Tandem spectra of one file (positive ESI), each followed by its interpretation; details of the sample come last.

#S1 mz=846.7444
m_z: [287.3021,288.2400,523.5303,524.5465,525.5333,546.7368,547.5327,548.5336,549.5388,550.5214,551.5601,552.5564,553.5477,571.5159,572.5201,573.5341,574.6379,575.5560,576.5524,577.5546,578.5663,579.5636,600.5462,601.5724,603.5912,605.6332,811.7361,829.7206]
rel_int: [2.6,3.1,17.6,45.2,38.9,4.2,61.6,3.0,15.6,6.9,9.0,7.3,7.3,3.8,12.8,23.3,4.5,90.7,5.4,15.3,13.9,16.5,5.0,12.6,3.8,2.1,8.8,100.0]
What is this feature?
Best ion formula, uncertain: C53H98NO6+. The selected precursor is its M+2 isotope peak. tR 27.1 min.

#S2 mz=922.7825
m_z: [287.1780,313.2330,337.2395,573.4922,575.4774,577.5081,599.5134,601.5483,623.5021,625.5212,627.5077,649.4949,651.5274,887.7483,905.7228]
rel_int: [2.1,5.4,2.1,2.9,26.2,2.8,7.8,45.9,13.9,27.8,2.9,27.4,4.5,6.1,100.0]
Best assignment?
The ion is C59H104NO6+. Some main peaks are unassigned, so the spectrum may be mixed. tR 27.1 min.

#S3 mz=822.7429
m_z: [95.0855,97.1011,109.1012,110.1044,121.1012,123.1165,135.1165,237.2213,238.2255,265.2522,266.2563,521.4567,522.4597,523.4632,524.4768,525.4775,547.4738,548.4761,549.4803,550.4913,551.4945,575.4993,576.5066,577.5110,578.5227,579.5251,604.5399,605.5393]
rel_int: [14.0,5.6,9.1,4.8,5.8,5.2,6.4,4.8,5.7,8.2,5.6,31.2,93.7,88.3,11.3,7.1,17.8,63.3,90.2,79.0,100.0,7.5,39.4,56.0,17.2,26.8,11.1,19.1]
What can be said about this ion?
Best ion formula, uncertain: C51H98NO6+. The selected precursor is its M+2 isotope peak. tR 27.1 min.

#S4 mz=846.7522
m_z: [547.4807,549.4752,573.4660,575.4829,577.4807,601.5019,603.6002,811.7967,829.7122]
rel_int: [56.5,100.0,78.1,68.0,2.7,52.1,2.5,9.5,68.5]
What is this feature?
Best ion formula, uncertain: C53H100NO6+. tR 27.2 min.

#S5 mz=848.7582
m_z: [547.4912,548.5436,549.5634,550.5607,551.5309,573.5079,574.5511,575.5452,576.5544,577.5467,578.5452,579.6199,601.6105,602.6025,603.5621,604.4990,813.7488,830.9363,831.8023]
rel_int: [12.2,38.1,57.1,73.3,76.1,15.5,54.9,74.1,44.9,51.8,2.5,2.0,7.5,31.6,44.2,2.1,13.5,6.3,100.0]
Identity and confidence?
The ion is C53H100NO6+. The selected precursor is its M+2 isotope peak. tR 27.2 min.

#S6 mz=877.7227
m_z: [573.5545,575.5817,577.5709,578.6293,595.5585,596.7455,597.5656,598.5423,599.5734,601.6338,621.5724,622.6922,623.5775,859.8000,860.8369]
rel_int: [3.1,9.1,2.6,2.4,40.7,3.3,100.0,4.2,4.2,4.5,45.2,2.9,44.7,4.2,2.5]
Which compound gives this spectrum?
The ion is C55H98NaO6+. This scan alone may not settle the call. tR 27.2 min.

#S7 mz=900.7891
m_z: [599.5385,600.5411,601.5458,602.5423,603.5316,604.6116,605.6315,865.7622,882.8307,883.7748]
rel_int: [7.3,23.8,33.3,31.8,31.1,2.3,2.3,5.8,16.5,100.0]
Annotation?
Best ion formula, uncertain: C57H104NO6+. The selected precursor is its M+2 isotope peak. tR 27.3 min.

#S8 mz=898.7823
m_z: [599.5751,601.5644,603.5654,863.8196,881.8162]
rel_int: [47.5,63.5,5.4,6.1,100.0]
assignment: ["C41H75O2+",null,null,null,null]
What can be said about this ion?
The ion is C57H104NO6+. Class: Glycerolipids. This scan alone may not settle the call. tR 27.3 min.

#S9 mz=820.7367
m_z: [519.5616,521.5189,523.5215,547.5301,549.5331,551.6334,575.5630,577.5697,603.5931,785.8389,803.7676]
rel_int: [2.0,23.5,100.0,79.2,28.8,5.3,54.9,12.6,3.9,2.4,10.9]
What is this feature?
The ion is C51H98NO6+. This scan alone may not settle the call. tR 27.3 min.

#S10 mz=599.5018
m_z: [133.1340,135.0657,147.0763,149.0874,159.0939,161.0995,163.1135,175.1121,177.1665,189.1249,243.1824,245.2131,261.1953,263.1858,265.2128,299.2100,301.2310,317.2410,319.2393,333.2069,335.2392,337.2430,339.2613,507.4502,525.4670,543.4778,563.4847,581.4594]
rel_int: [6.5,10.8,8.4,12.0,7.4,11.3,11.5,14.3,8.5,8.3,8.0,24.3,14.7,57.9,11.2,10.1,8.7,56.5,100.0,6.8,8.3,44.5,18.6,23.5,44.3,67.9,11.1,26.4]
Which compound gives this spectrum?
Best ion formula, uncertain: C39H67O4+. tR 27.3 min.

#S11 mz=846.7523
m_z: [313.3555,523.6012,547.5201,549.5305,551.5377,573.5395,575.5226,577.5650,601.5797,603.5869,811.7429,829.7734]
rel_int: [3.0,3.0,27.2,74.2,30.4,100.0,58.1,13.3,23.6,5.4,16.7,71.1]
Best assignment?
The ion is C53H100NO6+. This scan alone may not settle the call. tR 27.4 min.

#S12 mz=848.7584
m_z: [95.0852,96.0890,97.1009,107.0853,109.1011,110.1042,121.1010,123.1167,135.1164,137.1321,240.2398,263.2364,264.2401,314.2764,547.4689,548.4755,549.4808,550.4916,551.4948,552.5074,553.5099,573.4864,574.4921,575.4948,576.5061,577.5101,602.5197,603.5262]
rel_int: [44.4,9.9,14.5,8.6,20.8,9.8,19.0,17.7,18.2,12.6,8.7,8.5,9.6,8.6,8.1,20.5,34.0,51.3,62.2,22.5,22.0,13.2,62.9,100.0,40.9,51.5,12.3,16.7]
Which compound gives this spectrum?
The ion is C53H100NO6+. The selected precursor is its M+2 isotope peak. tR 27.4 min.

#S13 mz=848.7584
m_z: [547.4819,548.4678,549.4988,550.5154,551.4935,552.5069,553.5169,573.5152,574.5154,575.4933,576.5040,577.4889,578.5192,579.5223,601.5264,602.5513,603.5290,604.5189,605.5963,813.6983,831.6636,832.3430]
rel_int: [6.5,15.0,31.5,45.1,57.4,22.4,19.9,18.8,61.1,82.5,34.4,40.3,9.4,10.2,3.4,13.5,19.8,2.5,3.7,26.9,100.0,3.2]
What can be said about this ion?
The ion is C53H100NO6+. The selected precursor is its M+2 isotope peak. tR 27.4 min.

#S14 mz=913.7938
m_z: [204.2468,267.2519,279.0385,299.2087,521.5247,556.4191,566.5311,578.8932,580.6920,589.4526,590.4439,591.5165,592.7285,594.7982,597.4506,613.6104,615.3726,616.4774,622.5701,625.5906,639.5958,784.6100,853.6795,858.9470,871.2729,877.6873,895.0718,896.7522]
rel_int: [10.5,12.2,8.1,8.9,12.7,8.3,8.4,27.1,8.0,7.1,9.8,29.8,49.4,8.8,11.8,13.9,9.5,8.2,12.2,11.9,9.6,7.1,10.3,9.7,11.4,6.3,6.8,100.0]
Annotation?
Best ion formula, uncertain: C57H105N2O6+. This ion alone may not settle the call. tR 27.4 min.

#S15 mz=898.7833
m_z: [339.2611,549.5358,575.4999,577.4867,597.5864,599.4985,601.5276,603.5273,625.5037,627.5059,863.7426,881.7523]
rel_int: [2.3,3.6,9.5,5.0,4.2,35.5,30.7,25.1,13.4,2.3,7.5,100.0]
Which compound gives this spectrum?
Best ion formula, uncertain: C57H104NO6+. tR 27.5 min.

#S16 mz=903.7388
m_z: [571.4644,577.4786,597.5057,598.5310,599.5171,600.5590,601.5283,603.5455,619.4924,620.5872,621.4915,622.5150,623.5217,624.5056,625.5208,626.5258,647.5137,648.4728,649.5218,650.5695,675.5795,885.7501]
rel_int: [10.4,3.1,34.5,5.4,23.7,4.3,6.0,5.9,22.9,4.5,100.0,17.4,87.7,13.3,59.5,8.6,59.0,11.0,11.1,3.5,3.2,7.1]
assignment: [null,null,"C34H70NaO6+",null,"C41H68NaO+",null,null,"C41H72NaO+",null,null,null,null,"C36H72NaO6+",null,"C41H69O4+",null,null,"C40H65NaO5+•",null,null,null,null]
Identity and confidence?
The ion is C57H100NaO6+. Class: Glycerolipids. This scan alone may not settle the call. tR 27.5 min.

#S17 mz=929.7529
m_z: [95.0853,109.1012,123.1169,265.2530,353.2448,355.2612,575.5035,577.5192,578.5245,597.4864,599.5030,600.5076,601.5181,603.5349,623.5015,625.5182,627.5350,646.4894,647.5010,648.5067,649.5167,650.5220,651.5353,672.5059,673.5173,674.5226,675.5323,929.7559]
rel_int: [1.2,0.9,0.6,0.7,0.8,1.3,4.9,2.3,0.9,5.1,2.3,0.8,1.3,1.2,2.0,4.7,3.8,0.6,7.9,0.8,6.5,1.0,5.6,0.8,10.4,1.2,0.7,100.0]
assignment: ["C7H11+","C8H13+","C9H15+","C18H33O+","C22H34NaO2+","C22H36NaO2+","C37H67O4+","C37H69O4+",null,null,"C39H67O4+",null,null,"C39H71O4+",null,null,"C41H71O4+",null,null,null,null,null,"C43H71O4+",null,"C43H70NaO4+",null,null,"C59H102NaO6+ precursor"]
Identity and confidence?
Best ion formula, uncertain: C59H102NaO6+. tR 27.5 min.

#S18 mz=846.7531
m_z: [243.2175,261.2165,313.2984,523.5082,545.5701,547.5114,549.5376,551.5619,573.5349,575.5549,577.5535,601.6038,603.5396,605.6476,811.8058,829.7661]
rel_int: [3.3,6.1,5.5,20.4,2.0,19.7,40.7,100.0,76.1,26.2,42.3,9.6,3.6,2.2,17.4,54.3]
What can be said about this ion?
Best ion formula, uncertain: C53H100NO6+. tR 27.5 min.

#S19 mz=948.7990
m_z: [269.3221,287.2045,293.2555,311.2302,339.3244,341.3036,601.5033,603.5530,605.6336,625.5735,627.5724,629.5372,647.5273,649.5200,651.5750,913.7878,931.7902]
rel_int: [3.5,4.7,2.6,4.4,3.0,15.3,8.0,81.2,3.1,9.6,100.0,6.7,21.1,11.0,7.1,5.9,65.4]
assignment: [null,null,null,null,null,"C21H41O3+",null,null,null,null,"C42H75O3+",null,"C43H69NO3+•","C43H69O4+",null,null,null]
Best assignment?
The ion is C61H106NO6+. This scan alone may not settle the call. tR 27.5 min.

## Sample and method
Instrument: LTQ Velos ETD
Method: LC-MS/MS lipidomics positive mode
Run type: pooled QC
Data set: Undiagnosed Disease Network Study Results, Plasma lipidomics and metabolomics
